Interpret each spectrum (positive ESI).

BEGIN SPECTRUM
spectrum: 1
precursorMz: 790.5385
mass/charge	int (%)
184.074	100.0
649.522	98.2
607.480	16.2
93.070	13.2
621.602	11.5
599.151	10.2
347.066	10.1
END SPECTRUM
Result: Composition C45H77NO8P+; not identified further. Elutes at 595 s. CE 30.

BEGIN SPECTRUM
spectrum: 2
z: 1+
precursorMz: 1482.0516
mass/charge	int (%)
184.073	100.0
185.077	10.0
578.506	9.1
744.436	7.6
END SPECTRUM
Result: Tentatively the lipid PC 32:2 (C40H76NO8P, [2M+Na]+). Another ion of the same compound would help confirm this. Elutes at 592 s. CE 30.

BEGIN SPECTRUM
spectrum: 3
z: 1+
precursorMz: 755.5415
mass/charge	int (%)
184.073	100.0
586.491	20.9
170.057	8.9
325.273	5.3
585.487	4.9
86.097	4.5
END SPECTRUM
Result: [M+H]+ of C42H76NO8P; a weak lead is CCCCCC=CCC=CCC=CCC=CCCCC(=O)OCC(COP(=O)(O)OCCN(C)C)OC(=O)CCCCCCCCCCCCCC or something close to it. Class: Glycerophospholipids. What was isolated is the M+1 isotope of that ion. Elutes at 590 s. CE 30.

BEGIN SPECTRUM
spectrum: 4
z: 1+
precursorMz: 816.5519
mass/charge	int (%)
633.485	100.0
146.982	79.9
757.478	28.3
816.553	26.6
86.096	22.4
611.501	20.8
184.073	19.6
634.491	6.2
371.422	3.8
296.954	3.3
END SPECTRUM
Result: Ion C45H80NNaO8P+, likely [M+Na]+ of C45H80NO8P; structure open. Class: Glycerophospholipids. Elutes at 590 s. CE 30.
Fragment ions: m/z 816.553 C45H80NNaO8P+ (precursor) | m/z 757.478 C42H71NaO8P+ (C3H9N lost) | m/z 146.982 C2H5NaO4P+ | m/z 86.096 C5H12N+

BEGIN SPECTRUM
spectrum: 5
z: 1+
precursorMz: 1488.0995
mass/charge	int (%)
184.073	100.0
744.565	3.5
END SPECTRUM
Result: Best ion formula, uncertain: C82H157N2O16P2+. Elutes at 590 s. CE 30.
Fragment ions: m/z 184.073 C5H15NO4P+

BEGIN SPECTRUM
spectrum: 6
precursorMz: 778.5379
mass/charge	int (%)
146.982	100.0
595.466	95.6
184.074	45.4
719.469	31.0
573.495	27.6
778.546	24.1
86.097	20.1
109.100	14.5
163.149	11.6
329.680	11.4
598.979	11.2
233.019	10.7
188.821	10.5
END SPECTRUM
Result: Best ion formula, uncertain: C42H78NNaO8P+. Class: Glycerophospholipids. Elutes at 595 s. CE 30.
Fragment ions: m/z 233.019 C6H11NaO6P+ | m/z 146.982 C2H5NaO4P+ | m/z 109.100 C8H13+ | m/z 86.097 C5H12N+

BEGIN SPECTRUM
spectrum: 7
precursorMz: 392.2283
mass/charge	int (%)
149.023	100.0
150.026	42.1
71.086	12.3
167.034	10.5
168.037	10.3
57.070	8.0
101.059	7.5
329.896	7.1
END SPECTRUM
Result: Best ion formula, uncertain: C18H34NO8+. This spectrum alone may not be enough to confirm it. The spectrum may be mixed. Elutes at 595 s. CE 30.
Fragment ions: m/z 167.034 C8H7O4+ | m/z 149.023 C8H5O3+ | m/z 101.059 C5H9O2+ | m/z 71.086 C5H11+ | m/z 57.070 C4H9+

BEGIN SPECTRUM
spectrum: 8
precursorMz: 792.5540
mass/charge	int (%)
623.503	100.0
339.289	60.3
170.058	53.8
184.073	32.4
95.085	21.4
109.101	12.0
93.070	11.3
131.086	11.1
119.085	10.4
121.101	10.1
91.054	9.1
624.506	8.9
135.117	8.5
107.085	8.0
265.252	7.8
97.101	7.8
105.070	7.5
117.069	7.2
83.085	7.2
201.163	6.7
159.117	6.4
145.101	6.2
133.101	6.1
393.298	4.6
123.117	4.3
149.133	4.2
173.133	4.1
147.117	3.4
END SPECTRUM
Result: Ion C45H79NO8P+, likely [M+H]+ of C45H78NO8P; structure open. Class: Glycerophospholipids. Elutes at 590 s. CE 30.
Fragment ions: m/z 623.503 C41H67O4+ | m/z 393.298 C24H41O4+ | m/z 339.289 C21H39O3+ | m/z 265.252 C18H33O+ | m/z 201.163 C15H21+ | m/z 184.073 C5H15NO4P+ | m/z 173.133 C13H17+ | m/z 170.058 C4H13NO4P+ | m/z 159.117 C12H15+ | m/z 149.133 C11H17+ | m/z 145.101 C11H13+ | m/z 135.117 C10H15+ | m/z 133.101 C10H13+ | m/z 131.086 C10H11+ | m/z 123.117 C9H15+ | m/z 121.101 C9H13+ | m/z 119.085 C9H11+ | m/z 117.069 C9H9+ | m/z 109.101 C8H13+ | m/z 107.085 C8H11+ | m/z 105.070 C8H9+ | m/z 97.101 C7H13+ | m/z 95.085 C7H11+ | m/z 93.070 C7H9+ | m/z 91.054 C7H7+ | m/z 83.085 C6H11+
Possible structures for C45H78NO8P [M+H]+ (probability): PE-NMe2(20:5(5Z,8Z,11Z,14Z,17Z)/18:1(9Z)), CCC=CCC=CCC=CCC=CCC=CCCCC(=O)OCC(COP(=O)(O)OCCN(C)C)OC(=O)CCCCCCCC=CCCCCCCCC 0.07 | PE-NMe2(18:1(9Z)/20:5(5Z,8Z,11Z,14Z,17Z)), CCC=CCC=CCC=CCC=CCC=CCCCC(=O)OC(COC(=O)CCCCCCCC=CCCCCCCCC)COP(=O)(O)OCCN(C)C 0.05 | none of these 0.88

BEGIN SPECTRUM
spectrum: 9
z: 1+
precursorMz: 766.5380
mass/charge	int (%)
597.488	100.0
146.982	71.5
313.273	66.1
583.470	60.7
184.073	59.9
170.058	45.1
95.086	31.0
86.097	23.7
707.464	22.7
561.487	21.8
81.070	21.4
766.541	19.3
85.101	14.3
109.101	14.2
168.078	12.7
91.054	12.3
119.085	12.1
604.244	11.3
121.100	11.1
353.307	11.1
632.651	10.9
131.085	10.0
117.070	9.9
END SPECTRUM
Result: Best ion formula, uncertain: C41H78NNaO8P+. Elutes at 594 s. CE 30.
Fragment ions: m/z 766.541 C41H78NNaO8P+ (precursor) | m/z 597.488 C39H65O4+ | m/z 561.487 C36H65O4+ | m/z 353.307 C25H39N+• | m/z 313.273 C19H37O3+ | m/z 146.982 C2H5NaO4P+ | m/z 131.085 C10H11+ | m/z 121.100 C9H13+ | m/z 119.085 C9H11+ | m/z 117.070 C9H9+ | m/z 109.101 C8H13+ | m/z 95.086 C7H11+ | m/z 91.054 C7H7+ | m/z 86.097 C5H12N+ | m/z 85.101 C6H13+ | m/z 81.070 C6H9+

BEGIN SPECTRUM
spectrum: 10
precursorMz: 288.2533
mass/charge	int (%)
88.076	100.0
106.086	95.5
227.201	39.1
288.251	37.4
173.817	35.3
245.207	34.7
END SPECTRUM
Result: [M+H]+ of C16H33NO3; a weak lead is Lauryl diethanolamide, CCCCCCCCCCCC(=O)N(CCO)CCO or something close to it. The spectrum may be mixed. Elutes at 594 s. CE 30.
Fragment ions: m/z 288.251 C16H34NO3+ (precursor) | m/z 227.201 C14H27O2+ (C2H7NO lost) | m/z 106.086 C4H12NO2+ | m/z 88.076 C4H10NO+
Possible structures for C16H33NO3 [M+H]+ (probability): Lauryl diethanolamide, CCCCCCCCCCCC(=O)N(CCO)CCO 0.32 | none of these 0.68

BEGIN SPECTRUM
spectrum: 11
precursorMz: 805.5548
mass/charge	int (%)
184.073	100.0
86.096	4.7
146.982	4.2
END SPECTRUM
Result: Composition C44H80NNaO8P+; not identified further. Class: Glycerophospholipids. What was isolated is the M+1 isotope of that ion. Elutes at 595 s. CE 30.

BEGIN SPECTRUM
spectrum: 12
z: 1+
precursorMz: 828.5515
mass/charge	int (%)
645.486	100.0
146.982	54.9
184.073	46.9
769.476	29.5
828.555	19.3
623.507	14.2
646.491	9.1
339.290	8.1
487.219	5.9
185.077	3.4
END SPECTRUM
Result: Tentatively the lipid PC 38:6 (C46H80NO8P, [M+Na]+). Elutes at 593 s. CE 30.
Fragment ions: m/z 828.555 C46H80NNaO8P+ (precursor) | m/z 769.476 C43H71NaO8P+ (C3H9N lost) | m/z 146.982 C2H5NaO4P+

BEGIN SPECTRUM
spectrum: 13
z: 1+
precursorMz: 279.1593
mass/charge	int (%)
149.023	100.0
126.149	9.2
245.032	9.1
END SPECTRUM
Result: Best ion formula, uncertain: C16H23O4+. Class: Benzene and substituted derivatives. Elutes at 593 s. CE 30.
Fragment ions: m/z 149.023 C8H5O3+
Possible structures for C16H22O4 [M+H]+ (probability): Dibutyl phthalate, CCCCOC(=O)c1ccccc1C(=O)OCCCC 0.26 | Diisobutyl phthalate, CC(C)COC(=O)c1ccccc1C(=O)OCC(C)C 0.06 | Octyl hydrogen phthalate, CCCCCCCCOC(=O)c1ccccc1C(=O)O 0.05 | MEHP, CCCCC(CC)COC(=O)c1ccccc1C(=O)O 0.04 | none of these 0.59

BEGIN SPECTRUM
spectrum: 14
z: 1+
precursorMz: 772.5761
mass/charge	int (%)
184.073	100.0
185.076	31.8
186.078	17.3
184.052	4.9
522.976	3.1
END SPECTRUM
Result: Best ion formula, uncertain: C43H81NO8P+. Elutes at 595 s. CE 30.

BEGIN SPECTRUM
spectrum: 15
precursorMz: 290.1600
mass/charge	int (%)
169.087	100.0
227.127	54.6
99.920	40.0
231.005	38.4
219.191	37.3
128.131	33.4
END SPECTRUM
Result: Composition C13H24NO6+; not identified further. This scan alone may not settle the call. Elutes at 590 s. CE 30.

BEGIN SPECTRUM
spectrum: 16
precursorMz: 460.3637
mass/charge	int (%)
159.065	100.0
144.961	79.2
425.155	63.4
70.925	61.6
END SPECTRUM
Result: Composition C25H50NO6+; not identified further. This scan alone may not settle the call. Some main peaks are unassigned, so the spectrum may be mixed. The spectrum may be mixed. Elutes at 591 s. CE 30.

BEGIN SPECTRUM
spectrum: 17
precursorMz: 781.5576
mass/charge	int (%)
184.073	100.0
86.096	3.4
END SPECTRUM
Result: Probably PC 36:5, C44H78NO8P, as [M+H]+. What was isolated is the M+1 isotope of that ion. Elutes at 593 s. CE 30.

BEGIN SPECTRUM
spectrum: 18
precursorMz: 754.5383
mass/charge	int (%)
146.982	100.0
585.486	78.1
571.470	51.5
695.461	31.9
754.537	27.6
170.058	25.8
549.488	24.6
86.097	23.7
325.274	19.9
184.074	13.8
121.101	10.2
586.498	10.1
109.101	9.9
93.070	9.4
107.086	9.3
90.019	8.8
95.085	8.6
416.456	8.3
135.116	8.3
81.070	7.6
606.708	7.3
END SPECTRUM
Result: Best ion formula, uncertain: C40H78NNaO8P+. Class: Glycerophospholipids. Elutes at 594 s. CE 30.
Fragment ions: m/z 754.537 C40H78NNaO8P+ (precursor) | m/z 695.461 C37H69NaO8P+ (C3H9N lost) | m/z 585.486 C38H65O4+ | m/z 549.488 C35H65O4+ | m/z 146.982 C2H5NaO4P+ | m/z 135.116 C10H15+ | m/z 121.101 C9H13+ | m/z 109.101 C8H13+ | m/z 107.086 C8H11+ | m/z 95.085 C7H11+ | m/z 93.070 C7H9+ | m/z 90.019 C2H4NO3+ | m/z 86.097 C5H12N+ | m/z 81.070 C6H9+

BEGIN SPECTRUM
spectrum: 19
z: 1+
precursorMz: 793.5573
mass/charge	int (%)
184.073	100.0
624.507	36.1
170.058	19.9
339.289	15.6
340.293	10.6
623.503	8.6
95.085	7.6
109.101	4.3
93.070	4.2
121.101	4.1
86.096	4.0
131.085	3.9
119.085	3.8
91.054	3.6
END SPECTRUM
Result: [M+H]+ of C45H78NO8P; a weak lead is PE-NMe2(18:2(9Z,12Z)/20:4(8Z,11Z,14Z,17Z)), CCC=CCC=CCC=CCC=CCCCCCCC(=O)OC(COC(=O)CCCCCCCC=CCC=CCCCCC)COP(=O)(O)OCCN(C)C or something close to it. Class: Glycerophospholipids. What was isolated is the M+1 isotope of that ion. Elutes at 593 s. CE 30.

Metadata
Source: Caenorhabditis elegans
Acquired on: Thermo Orbitrap ID-X Tribrid
Run details: time: day 1 adult; method: positive mode lipidomics, C18; genotype: wild type; material: whole worms (day 1 adults); medium: NGM plates with OP50, 51 mM NaCl; chromatography: Reversed phase; Thermo Accucore Vanquish C18+ UHPLC (100 x 2.1mm, 1.5um)
Dataset: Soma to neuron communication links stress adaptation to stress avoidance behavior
